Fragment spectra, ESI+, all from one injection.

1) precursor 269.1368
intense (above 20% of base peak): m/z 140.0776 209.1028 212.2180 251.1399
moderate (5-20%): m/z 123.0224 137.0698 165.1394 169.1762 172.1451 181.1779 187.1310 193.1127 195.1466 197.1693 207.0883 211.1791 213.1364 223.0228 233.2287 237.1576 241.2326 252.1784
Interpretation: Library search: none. No formula scored well. Fragments with one fitting formula: 172.1451 C8H18N3O+, 165.1394 C10H17N2+. RT = 3.0 min

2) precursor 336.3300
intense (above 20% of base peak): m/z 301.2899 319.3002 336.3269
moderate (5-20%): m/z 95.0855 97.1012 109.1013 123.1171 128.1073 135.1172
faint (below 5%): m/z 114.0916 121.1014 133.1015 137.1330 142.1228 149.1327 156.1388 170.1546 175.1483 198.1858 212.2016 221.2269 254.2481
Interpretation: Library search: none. No formula scored well. Fragments with one fitting formula: 135.1172 C10H15+, 128.1073 C7H14NO+, 123.1171 C9H15+, 121.1014 C9H13+, 114.0916 C6H12NO+, 109.1013 C8H13+, 97.1012 C7H13+, 95.0855 C7H11+. RT = 10.2 min

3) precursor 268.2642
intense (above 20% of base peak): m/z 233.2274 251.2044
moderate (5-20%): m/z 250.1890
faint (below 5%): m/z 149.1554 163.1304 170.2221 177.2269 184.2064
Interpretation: Tentative composition C17H34NO+. Some main peaks are unassigned, so the spectrum may be mixed. RT = 13.8 min

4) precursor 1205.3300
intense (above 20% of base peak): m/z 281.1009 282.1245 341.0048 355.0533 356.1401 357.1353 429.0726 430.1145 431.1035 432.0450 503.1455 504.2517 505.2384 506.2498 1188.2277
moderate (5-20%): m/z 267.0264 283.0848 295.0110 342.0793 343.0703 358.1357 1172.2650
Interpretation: Likely siloxane background ion. A better scan would help confirm this. RT = 25.9 min

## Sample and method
Species: Homo sapiens
MS platform: LTQ Velos ETD
Sample: material: cerebrospinal fluid; method: LC-MS/MS lipidomics, positive mode; clinical group: reference population, no known metabolic disease
Project: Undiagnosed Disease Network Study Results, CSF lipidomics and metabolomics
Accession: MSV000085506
